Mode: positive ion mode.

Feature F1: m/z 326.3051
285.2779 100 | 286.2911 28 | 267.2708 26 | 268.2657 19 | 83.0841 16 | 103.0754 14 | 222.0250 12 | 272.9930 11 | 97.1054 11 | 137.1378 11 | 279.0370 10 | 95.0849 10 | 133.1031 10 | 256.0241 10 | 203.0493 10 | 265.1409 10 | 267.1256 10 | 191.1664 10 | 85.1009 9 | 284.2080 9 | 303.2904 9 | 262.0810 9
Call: The ion is C20H40NO2+. Retention time: 1.3 min.

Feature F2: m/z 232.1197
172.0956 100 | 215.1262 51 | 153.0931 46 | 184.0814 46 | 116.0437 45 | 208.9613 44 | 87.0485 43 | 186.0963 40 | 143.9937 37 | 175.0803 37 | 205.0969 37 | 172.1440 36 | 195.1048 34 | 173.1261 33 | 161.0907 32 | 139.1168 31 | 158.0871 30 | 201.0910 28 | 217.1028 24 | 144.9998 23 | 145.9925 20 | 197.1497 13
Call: Best ion formula, uncertain: C10H18NO5+. A better scan would help confirm this. Much of the strong signal is not assigned to this ion. Retention time: 1.8 min.

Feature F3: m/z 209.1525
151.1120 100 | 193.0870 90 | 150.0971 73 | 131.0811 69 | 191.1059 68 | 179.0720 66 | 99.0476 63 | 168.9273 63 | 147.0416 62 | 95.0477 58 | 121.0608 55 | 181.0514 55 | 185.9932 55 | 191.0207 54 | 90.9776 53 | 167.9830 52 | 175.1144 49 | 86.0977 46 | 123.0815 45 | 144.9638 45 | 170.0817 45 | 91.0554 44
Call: Formula: undetermined. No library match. Retention time: 1.8 min.

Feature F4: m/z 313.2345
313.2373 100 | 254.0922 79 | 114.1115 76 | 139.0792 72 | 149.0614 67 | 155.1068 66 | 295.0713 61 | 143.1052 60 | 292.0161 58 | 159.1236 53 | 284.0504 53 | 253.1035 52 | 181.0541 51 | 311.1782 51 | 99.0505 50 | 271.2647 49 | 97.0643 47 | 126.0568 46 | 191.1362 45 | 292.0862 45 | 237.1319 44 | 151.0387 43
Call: Low-mass fragments fit 159.1236 C6H15N4O+. Formula: undetermined. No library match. Retention time: 1.8 min.

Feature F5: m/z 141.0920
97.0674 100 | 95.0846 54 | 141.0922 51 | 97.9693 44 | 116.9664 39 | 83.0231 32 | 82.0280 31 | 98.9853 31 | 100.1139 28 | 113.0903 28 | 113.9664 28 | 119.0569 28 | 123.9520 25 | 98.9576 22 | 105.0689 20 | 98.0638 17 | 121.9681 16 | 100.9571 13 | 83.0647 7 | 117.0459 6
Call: The ion is C8H13O2+. A better scan would help confirm this. Much of the strong signal is not assigned to this ion. Retention time: 1.9 min.

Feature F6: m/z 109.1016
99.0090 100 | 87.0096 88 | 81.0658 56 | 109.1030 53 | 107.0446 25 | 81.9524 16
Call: Best ion formula, uncertain: C8H13+. Possibly formed in the source. Much of the strong signal is not assigned to this ion. Retention time: 1.9 min.

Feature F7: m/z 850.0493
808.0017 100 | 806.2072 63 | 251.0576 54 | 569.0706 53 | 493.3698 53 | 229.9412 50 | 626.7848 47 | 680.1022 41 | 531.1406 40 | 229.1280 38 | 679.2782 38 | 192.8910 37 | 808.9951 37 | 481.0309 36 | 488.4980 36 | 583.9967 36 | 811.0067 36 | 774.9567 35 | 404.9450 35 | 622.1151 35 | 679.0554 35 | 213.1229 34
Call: Losses from the precursor: C3H6 to 808.0017. Formula: undetermined. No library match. Retention time: 1.9 min.

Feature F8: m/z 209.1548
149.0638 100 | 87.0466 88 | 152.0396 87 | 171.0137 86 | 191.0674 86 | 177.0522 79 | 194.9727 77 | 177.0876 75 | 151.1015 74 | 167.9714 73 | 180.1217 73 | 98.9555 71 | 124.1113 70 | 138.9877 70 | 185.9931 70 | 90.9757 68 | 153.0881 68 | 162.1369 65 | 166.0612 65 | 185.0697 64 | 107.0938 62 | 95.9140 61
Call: Best ion formula, uncertain: C13H21O2+. A better scan would help confirm this. Much of the strong signal is not assigned to this ion. Retention time: 2.1 min.

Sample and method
Organism or sample type: Homo sapiens
Mass spectrometer: maXis
Preparation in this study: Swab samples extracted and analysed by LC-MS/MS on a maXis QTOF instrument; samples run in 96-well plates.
Run details: material: skin of right hand
Dataset: Amazon skin and environmental samples
